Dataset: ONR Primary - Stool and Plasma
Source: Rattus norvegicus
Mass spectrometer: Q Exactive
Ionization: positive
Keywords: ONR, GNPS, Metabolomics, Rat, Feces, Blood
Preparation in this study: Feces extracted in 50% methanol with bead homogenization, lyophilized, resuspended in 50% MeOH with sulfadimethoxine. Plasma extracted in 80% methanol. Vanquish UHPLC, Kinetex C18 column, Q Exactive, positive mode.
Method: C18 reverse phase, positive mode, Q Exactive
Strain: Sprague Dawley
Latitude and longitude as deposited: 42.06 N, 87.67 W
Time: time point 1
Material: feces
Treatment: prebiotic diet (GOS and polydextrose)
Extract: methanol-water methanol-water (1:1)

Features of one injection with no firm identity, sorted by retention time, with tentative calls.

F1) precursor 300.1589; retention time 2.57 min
abundant (above 50% of base peak): m/z 128.1070 [C7H14NO+]	142.1226 [C8H16NO+]	300.1604 [precursor]
less abundant (10-50%): m/z 55.0550 [C4H7+]	70.0658 [C4H8N+]	83.0497 [C5H7O+]	84.0813 [C5H10N+]	86.0969 [C5H12N+]	101.0602 [C5H9O2+]	116.0707 [C5H10NO2+]	123.0441 [C7H7O2+]	149.0594 [C9H9O2+]	200.1068 [C13H14NO+]	283.1071
low abundance (below 10%): m/z 72.0813 [C4H10N+]	130.0856 [C6H12NO2+]	149.1068	156.1379	198.1119 [C10H16NO3+]	253.1909	257.1033	283.2364
What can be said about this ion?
The ion is C18H22NO3+. This scan alone may not settle the call.

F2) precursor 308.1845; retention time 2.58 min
abundant (above 50% of base peak): m/z 308.1862 [precursor]
less abundant (10-50%): m/z 70.0657 [C4H8N+]	84.0813 [C5H10N+]	86.0966 [C5H12N+]	190.1223 [C12H16NO+]	208.1331 [C12H18NO2+]	260.1100
low abundance (below 10%): m/z 55.0550 [C4H7+]	69.0705 [C5H9+]	72.0813 [C4H10N+]	83.0498 [C5H7O+]	96.0445 [C5H6NO+]	101.0600 [C5H9O2+]	116.0707 [C5H10NO2+]	128.0708 [C6H10NO2+]	130.0651 [C9H8N+]	130.0862 [C6H12NO2+]	144.0799	191.1178	214.1061	259.1084	262.1903
Best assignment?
Ion formula probably C17H26NO4+. This scan alone may not settle the call.

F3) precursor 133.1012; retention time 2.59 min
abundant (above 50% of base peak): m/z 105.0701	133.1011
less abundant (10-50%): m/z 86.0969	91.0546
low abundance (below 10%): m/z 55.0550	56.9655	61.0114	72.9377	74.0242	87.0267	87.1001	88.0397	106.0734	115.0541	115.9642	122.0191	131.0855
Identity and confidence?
Neutral losses: C2H4 to 105.0701, C3H6 to 91.0546. Low-mass fragments fit 131.0855 C10H11+, 105.0701 C8H9+, 91.0546 C7H7+. Often a marker: 91.0546 (benzyl or tropylium); isomers are possible.

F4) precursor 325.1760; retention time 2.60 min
abundant (above 50% of base peak): m/z 325.1751 [precursor]
less abundant (10-50%): m/z 70.0658 [C4H8N+]	72.0814 [C4H10N+]	84.0812 [C5H10N+]	86.0969 [C5H12N+]	181.0973 [C9H13N2O2+]
low abundance (below 10%): m/z 55.0550 [C4H7+]	69.0706 [C5H9+]	87.0444 [C4H7O2+]	89.0424	101.0599 [C5H9O2+]	110.0717	116.0708 [C5H10NO2+]	120.0809 [C8H10N+]	130.0863 [C6H12NO2+]	136.0762 [C8H10NO+]	207.1127 [C11H15N2O2+]	208.0612 [C10H10NO4+]	208.0966 [C11H14NO3+]	221.1280 [C12H17N2O2+]	225.1228 [C11H17N2O3+]	279.1711 [C15H23N2O3+ (CH2O2 lost)]
Which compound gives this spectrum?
Ion formula probably C16H25N2O5+. This scan alone may not settle the call.

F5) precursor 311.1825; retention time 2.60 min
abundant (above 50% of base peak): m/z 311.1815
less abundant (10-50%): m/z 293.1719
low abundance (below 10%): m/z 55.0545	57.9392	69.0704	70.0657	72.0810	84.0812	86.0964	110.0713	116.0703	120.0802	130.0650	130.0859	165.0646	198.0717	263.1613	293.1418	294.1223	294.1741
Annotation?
Candidate ion formulas, none certain: C13H23N6O3+ (79% of fragment height). If right, neutral C13H22N6O3, [M+H]+. Under C13H23N6O3+: fragment formulas: 293.1719 C13H21N6O2+, 263.1613 C12H19N6O+, 130.0859 C6H12NO2+, 130.0650 C9H8N+, 120.0802 C8H10N+, 116.0703 C5H10NO2+, 110.0713 C5H8N3+, 86.0964 C5H12N+, 84.0812 C5H10N+, 72.0810 C4H10N+, 70.0657 C4H8N+, 69.0704 C5H9+. Neutral losses: H2O to 293.1719.

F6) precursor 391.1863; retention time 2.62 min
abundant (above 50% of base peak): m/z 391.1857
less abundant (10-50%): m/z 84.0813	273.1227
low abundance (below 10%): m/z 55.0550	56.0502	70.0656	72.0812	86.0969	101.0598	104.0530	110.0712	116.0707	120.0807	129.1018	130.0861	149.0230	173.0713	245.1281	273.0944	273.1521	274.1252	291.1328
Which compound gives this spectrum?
Candidate ion formulas, none certain: C20H27N2O6+ (80% of fragment height). Low-mass fragments fit 120.0807 C8H10N+, 116.0707 C5H10NO2+, 110.0712 C5H8N3+, 101.0598 C5H9O2+, 86.0969 C5H12N+, 84.0813 C5H10N+, 72.0812 C4H10N+, 70.0656 C4H8N+, 56.0502 C3H6N+, 55.0550 C4H7+. Often a marker: 86.0969 (leucine or isoleucine immonium), 84.0813 (lysine or pipecolate immonium), 70.0656 (proline immonium); isomers are possible.

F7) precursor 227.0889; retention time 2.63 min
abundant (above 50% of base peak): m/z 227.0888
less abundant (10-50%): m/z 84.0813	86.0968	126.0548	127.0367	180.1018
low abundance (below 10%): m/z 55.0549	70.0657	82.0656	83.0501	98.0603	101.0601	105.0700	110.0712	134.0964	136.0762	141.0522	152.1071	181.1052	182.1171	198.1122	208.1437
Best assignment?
Low-mass fragments fit 136.0762 C8H10NO+, 134.0964 C9H12N+, 110.0712 C5H8N3+, 101.0601 C5H9O2+, 98.0603 C5H8NO+, 84.0813 C5H10N+, 82.0656 C5H8N+, 70.0657 C4H8N+, 55.0549 C4H7+. Often a marker: 84.0813 (lysine or pipecolate immonium); isomers are possible.

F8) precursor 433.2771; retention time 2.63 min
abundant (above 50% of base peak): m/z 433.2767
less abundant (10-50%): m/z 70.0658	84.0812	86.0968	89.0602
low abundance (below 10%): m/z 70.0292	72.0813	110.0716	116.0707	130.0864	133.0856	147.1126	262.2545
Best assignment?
Low-mass fragments fit 147.1126 C6H15N2O2+, 130.0864 C6H12NO2+, 116.0707 C5H10NO2+, 110.0716 C5H8N3+, 89.0602 C4H9O2+, 86.0968 C5H12N+, 84.0812 C5H10N+, 72.0813 C4H10N+, 70.0658 C4H8N+, 70.0292 C3H4NO+. Often a marker: 110.0716 (histidine immonium), 89.0602 (polyethylene glycol unit), 86.0968 (leucine or isoleucine immonium); isomers are possible.
